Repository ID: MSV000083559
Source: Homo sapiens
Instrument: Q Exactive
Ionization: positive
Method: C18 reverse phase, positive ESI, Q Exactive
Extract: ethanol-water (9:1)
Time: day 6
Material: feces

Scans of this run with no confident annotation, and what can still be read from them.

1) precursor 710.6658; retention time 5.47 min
57.0704 (14) [C4H9+]; 60.0449 (100) [C2H6NO+]
67.0547 (13) [C5H7+]; 69.0702 (16) [C5H9+]
81.0701 (19) [C6H9+]; 83.0858 (12) [C6H11+]
89.0599 (11); 93.0702 (11) [C7H9+]
95.0857 (19) [C7H11+]; 109.1013 (10) [C8H13+]
119.0859 (10) [C9H11+]; 121.1011 (11) [C9H13+]
133.1012 (10) [C10H13+]; 262.2529 (67) [C18H32N+]
280.2634 (54) [C18H34NO+]; 298.2736 (18) [C18H36NO2+]
692.6572 (28) [C44H86NO4+ (loss of H2O)]; 693.6591 (13)
Annotation: Tentative composition C44H88NO5+. Confidence 0.86.

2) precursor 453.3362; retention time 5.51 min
57.0705 (8) [C4H9+]; 71.0859 (5) [C5H11+]
81.0700 (6) [C6H9+]; 85.1014 (4) [C6H13+]
89.0599 (10); 95.0854 (9) [C7H11+]
105.0338 (9) [C7H5O+]; 109.1016 (6) [C8H13+]
121.1012 (5) [C9H13+]; 149.0599 (100) [C9H9O2+]
453.3359 (33) [precursor]
Annotation: Composition C30H45O3+; not identified further. A better scan would help confirm this. Confidence 0.96.

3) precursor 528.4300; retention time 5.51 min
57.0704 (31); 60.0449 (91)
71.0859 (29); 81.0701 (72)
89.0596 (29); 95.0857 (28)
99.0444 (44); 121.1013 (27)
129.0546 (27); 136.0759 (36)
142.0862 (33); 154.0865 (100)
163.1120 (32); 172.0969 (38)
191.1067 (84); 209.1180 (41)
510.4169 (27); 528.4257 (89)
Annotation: Small ions: 163.1120 C11H15O+, 154.0865 C8H12NO2+, 136.0759 C8H10NO+, 121.1013 C9H13+, 99.0444 C5H7O2+, 95.0857 C7H11+, 89.0596 C4H9O2+, 81.0701 C6H9+, 71.0859 C5H11+, 60.0449 C2H6NO+, 57.0704 C4H9+. Commonly read as 136.0759 (tyrosine immonium), 89.0596 (polyethylene glycol unit), though other structures fit.

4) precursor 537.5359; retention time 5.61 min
143.1068 (6) [C8H15O2+]; 281.2949 (32) [C18H37N2+]
282.2784 (100) [C18H36NO+]; 283.2824 (17)
299.3052 (25) [C18H39N2O+]; 300.3085 (5)
497.2798 (6); 537.5356 (6) [precursor]
Annotation: Tentatively N-[2-(hexadecanoylamino)ethyl]hexadecanamide, CCCCCCCCCCCCCCCC(=O)NCCNC(=O)CCCCCCCCCCCCCCC or a related isomer (C34H68N2O2, [M+H]+). Class: Fatty Acyls. Confidence 0.68.
Possible structures for C34H68N2O2 [M+H]+ (probability): N-[2-(hexadecanoylamino)ethyl]hexadecanamide, CCCCCCCCCCCCCCCC(=O)NCCNC(=O)CCCCCCCCCCCCCCC 68% | something else 32%

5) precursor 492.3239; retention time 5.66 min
57.0705 (13) [C4H9+]; 143.1069 (14)
189.0907 (6); 235.1308 (9)
251.0467 (42) [C12H12O4P+]; 252.0500 (5)
307.1089 (57) [C16H20O4P+]; 308.1122 (8)
362.1960 (6); 363.1721 (100) [C20H28O4P+]
364.1758 (22); 418.2606 (5)
419.2346 (36) [C24H36O4P+ (loss of C4H11N)]; 420.2386 (11)
475.2967 (12) [C28H44O4P+ (loss of NH3)]; 476.3021 (4)
Annotation: Tentatively bis(2,4-ditert-butylphenyl) hydrogen phosphate, CC(C)(C)c1ccc(OP(=O)(O)Oc2ccc(C(C)(C)C)cc2C(C)(C)C)c(C(C)(C)C)c1 (C28H43O4P, [M+NH4]+). Class: Organic phosphoric acids and derivatives. Confidence 0.63.
Possible structures for C28H43O4P [M+NH4]+ (probability): bis(2,4-ditert-butylphenyl) hydrogen phosphate, CC(C)(C)c1ccc(OP(=O)(O)Oc2ccc(C(C)(C)C)cc2C(C)(C)C)c(C(C)(C)C)c1 63% | bis(2,6-ditert-butylphenyl) hydrogen phosphate, CC(C)(C)c1cccc(C(C)(C)C)c1OP(=O)(O)Oc1c(C(C)(C)C)cccc1C(C)(C)C 4% | bis(3,5-ditert-butylphenyl) hydrogen phosphate, CC(C)(C)c1cc(OP(=O)(O)Oc2cc(C(C)(C)C)cc(C(C)(C)C)c2)cc(C(C)(C)C)c1 3% | something else 30%

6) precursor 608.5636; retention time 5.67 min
57.0704 (62) [C4H9+]; 67.0547 (31) [C5H7+]
69.0702 (51) [C5H9+]; 71.0859 (81) [C5H11+]
81.0702 (68) [C6H9+]; 83.0858 (54) [C6H11+]
85.1014 (49) [C6H13+]; 89.0599 (90)
95.0857 (64) [C7H11+]; 97.1013 (48) [C7H13+]
109.1013 (51) [C8H13+]; 121.1015 (36) [C9H13+]
133.0861 (44); 135.1168 (38) [C10H15+]
149.1327 (33) [C11H17+]; 245.2262 (77) [C18H29+]
263.2371 (100) [C18H31O+]; 311.2939 (37) [C20H39O2+]
Annotation: Tentative composition C38H74NO4+. Confidence 0.87.

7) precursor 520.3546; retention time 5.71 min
57.0705 (23) [C4H9+]; 59.0498 (13) [C3H7O+]
71.0859 (14) [C5H11+]; 87.0442 (7)
89.0597 (22); 93.0701 (5) [C7H9+]
95.0854 (7) [C7H11+]; 113.0598 (9)
197.1535 (26); 251.0474 (36) [C12H12O4P+]
307.1093 (49) [C16H20O4P+]; 308.1129 (16)
363.1721 (100) [C20H28O4P+]; 364.1774 (20)
419.2361 (42) [C24H36O4P+]; 420.2415 (9)
475.2970 (14) [C28H44O4P+ (loss of C2H7N)]; 492.4060 (5)
Annotation: Tentatively bis(2,4-ditert-butylphenyl) ethyl phosphate, CCOP(=O)(Oc1ccc(C(C)(C)C)cc1C(C)(C)C)Oc1ccc(C(C)(C)C)cc1C(C)(C)C (C30H47O4P, [M+NH4]+). Confidence 0.62.
Possible structures for C30H47O4P [M+NH4]+ (probability): bis(2,4-ditert-butylphenyl) ethyl phosphate, CCOP(=O)(Oc1ccc(C(C)(C)C)cc1C(C)(C)C)Oc1ccc(C(C)(C)C)cc1C(C)(C)C 62% | something else 38%

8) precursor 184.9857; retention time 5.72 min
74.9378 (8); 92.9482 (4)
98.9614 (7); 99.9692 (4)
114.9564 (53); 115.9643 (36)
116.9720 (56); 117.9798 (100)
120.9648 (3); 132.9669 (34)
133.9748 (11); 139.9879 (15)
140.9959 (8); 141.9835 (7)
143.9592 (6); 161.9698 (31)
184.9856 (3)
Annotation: Reads as inorganic or metal-containing ion. Confidence 0.80.

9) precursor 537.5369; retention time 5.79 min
281.2948 (32) [C18H37N2+]; 282.2784 (100) [C18H36NO+]
283.2820 (16); 299.3051 (31) [C18H39N2O+]
300.3091 (6); 537.5372 (7) [precursor]
Annotation: Tentatively N-[2-(hexadecanoylamino)ethyl]hexadecanamide, CCCCCCCCCCCCCCCC(=O)NCCNC(=O)CCCCCCCCCCCCCCC or a related isomer (C34H68N2O2, [M+H]+). Class: Fatty Acyls. Confidence 0.68.
Possible structures for C34H68N2O2 [M+H]+ (probability): N-[2-(hexadecanoylamino)ethyl]hexadecanamide, CCCCCCCCCCCCCCCC(=O)NCCNC(=O)CCCCCCCCCCCCCCC 68% | something else 32%

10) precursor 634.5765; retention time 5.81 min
57.0705 (6) [C4H9+]; 69.0703 (6) [C5H9+]
81.0703 (10) [C6H9+]; 82.0654 (7) [C5H8N+]
83.0858 (6) [C6H11+]; 87.0443 (10) [C4H7O2+]
93.0699 (6) [C7H9+]; 95.0855 (9) [C7H11+]
109.1014 (6) [C8H13+]; 135.1170 (6) [C10H15+]
250.2527 (11) [C17H32N+]; 264.2685 (79) [C18H34N+]
265.2744 (14); 266.2844 (9) [C18H36N+]
278.2839 (100) [C19H36N+]; 279.2873 (16)
282.2795 (7) [C18H36NO+]; 296.2947 (8) [C19H38NO+]
Annotation: Tentatively the lipid Cer 40:3;O3 (C40H75NO4, [M+H]+). Confidence 0.56.

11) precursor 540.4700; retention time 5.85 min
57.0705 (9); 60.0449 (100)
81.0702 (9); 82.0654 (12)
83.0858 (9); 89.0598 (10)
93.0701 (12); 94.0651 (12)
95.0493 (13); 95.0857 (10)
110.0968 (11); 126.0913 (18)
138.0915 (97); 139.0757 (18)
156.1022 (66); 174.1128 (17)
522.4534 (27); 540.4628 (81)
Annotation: Small ions: 174.1128 C8H16NO3+, 156.1022 C8H14NO2+, 138.0915 C8H12NO+, 110.0968 C7H12N+, 95.0857 C7H11+, 95.0493 C6H7O+, 94.0651 C6H8N+, 93.0701 C7H9+, 89.0598 C4H9O2+, 83.0858 C6H11+, 82.0654 C5H8N+, 81.0702 C6H9+, 60.0449 C2H6NO+, 57.0705 C4H9+.

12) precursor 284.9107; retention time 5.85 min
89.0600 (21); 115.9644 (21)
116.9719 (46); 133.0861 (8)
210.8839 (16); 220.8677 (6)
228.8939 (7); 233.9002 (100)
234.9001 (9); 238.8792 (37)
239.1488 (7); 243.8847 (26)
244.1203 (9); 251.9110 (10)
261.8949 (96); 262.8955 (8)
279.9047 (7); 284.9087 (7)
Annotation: Reads as inorganic or metal-containing ion. Confidence 0.80.

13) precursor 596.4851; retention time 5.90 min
57.0705 (4); 81.0701 (13) [C6H9+]
83.0858 (3); 93.0702 (27) [C7H9+]
95.0855 (18) [C7H11+]; 107.0857 (4)
109.1012 (17) [C8H13+]; 111.0805 (4) [C7H11O+]
119.0856 (15) [C9H11+]; 137.0962 (100) [C9H13O+]
138.0996 (9); 149.0956 (6) [C10H13O+]
155.1069 (45) [C9H15O2+]; 159.1174 (3)
183.1021 (4); 277.1788 (4)
282.2790 (8) [C18H36NO+]; 296.2567 (3)
Annotation: Tentative composition C35H66NO6+. A better scan would help confirm this. Confidence 0.64.

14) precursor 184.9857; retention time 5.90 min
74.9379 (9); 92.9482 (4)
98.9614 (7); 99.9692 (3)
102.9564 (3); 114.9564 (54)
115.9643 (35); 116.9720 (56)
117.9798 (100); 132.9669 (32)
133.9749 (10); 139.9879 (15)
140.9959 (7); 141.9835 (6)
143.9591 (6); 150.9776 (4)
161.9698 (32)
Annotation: Reads as inorganic or metal-containing ion. Confidence 0.80.

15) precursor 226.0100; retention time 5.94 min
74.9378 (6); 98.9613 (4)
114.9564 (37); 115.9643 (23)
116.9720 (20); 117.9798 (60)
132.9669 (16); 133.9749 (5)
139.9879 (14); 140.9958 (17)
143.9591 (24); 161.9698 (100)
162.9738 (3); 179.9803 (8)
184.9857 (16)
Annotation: Reads as inorganic or metal-containing ion. Confidence 0.80.

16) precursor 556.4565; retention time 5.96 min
57.0704 (11) [C4H9+]; 60.0450 (12)
81.0701 (62) [C6H9+]; 83.0494 (13) [C5H7O+]
87.0441 (30) [C4H7O2+]; 95.0858 (16) [C7H11+]
99.0444 (15) [C5H7O2+]; 101.0599 (21) [C5H9O2+]
119.0858 (11) [C9H11+]; 129.0542 (25) [C6H9O3+]
145.1019 (12) [C11H13+]; 149.0964 (21) [C10H13O+]
163.1121 (21) [C11H15O+]; 167.1067 (49) [C10H15O2+]
191.1064 (33) [C12H15O2+]; 209.1174 (100) [C12H17O3+]
210.1206 (11); 227.1289 (16) [C12H19O4+]
Annotation: Ion C32H62NO6+, likely [M+NH4]+ of C32H58O6; structure open. Confidence 0.83.

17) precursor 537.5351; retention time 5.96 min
281.2950 (30) [C18H37N2+]; 282.2784 (100) [C18H36NO+]
283.2824 (19); 299.3050 (23) [C18H39N2O+]
300.3065 (4); 537.5339 (6) [precursor]
Annotation: Tentatively N-[2-(hexadecanoylamino)ethyl]hexadecanamide, CCCCCCCCCCCCCCCC(=O)NCCNC(=O)CCCCCCCCCCCCCCC or a related isomer (C34H68N2O2, [M+H]+). Class: Fatty Acyls. Confidence 0.68.
Possible structures for C34H68N2O2 [M+H]+ (probability): N-[2-(hexadecanoylamino)ethyl]hexadecanamide, CCCCCCCCCCCCCCCC(=O)NCCNC(=O)CCCCCCCCCCCCCCC 68% | something else 32%

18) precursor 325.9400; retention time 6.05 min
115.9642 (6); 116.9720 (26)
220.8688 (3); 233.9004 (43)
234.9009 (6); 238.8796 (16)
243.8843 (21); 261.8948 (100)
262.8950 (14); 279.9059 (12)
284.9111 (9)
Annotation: Reads as inorganic or metal-containing ion. Confidence 0.80.

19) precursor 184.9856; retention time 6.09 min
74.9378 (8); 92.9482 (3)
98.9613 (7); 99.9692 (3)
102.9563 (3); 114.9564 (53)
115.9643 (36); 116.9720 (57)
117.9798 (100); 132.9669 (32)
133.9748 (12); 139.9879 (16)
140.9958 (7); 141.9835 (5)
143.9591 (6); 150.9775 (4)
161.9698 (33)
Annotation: Reads as inorganic or metal-containing ion. Confidence 0.80.

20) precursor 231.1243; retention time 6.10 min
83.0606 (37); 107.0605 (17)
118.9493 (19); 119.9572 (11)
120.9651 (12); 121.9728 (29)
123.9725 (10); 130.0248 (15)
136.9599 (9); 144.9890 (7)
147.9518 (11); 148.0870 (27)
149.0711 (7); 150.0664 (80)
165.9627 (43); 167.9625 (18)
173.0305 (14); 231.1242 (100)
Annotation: Composition C12H15N4O+; not identified further. A better scan would help confirm this.

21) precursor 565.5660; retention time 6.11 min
89.0599 (3); 281.2950 (36) [C18H37N2+]
282.2786 (98) [C18H36NO+]; 283.2831 (17)
299.3051 (21) [C18H39N2O+]; 309.3256 (25) [C20H41N2+]
310.3098 (100) [C20H40NO+]; 311.3127 (18)
327.3368 (21) [C20H43N2O+]; 565.5737 (8) [precursor]
Annotation: Likely N-[2-(hexadecanoylamino)ethyl]octadecanamide, CCCCCCCCCCCCCCCCCC(=O)NCCNC(=O)CCCCCCCCCCCCCCC or a close isomer (C36H72N2O2, [M+H]+). Class: Fatty Acyls. Confidence 0.73.
Possible structures for C36H72N2O2 [M+H]+ (probability): N-[2-(hexadecanoylamino)ethyl]octadecanamide, CCCCCCCCCCCCCCCCCC(=O)NCCNC(=O)CCCCCCCCCCCCCCC 73% | something else 27%

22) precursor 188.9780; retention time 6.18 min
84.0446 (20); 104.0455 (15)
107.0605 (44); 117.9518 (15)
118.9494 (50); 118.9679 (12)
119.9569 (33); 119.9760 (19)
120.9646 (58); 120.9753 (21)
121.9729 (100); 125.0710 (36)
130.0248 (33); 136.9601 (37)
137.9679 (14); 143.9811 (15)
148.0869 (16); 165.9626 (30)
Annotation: Reads as inorganic or metal-containing ion. Confidence 0.65.

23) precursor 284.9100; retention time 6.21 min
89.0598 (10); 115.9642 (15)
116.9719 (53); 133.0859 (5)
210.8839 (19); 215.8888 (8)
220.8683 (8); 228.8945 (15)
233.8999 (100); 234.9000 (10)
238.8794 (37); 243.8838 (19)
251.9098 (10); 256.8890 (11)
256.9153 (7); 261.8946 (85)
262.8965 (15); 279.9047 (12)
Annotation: Reads as inorganic or metal-containing ion. Confidence 0.80.

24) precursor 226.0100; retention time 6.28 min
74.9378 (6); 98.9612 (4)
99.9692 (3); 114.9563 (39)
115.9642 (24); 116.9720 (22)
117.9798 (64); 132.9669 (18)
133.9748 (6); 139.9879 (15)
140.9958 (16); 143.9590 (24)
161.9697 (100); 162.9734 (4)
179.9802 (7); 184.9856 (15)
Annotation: Reads as inorganic or metal-containing ion. Confidence 0.80.

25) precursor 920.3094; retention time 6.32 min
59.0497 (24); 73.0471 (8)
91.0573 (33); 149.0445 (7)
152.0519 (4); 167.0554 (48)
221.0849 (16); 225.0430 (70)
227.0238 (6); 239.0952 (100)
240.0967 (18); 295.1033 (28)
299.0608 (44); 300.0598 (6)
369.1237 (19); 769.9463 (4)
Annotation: Reads as siloxane background ion. Confidence 0.95.
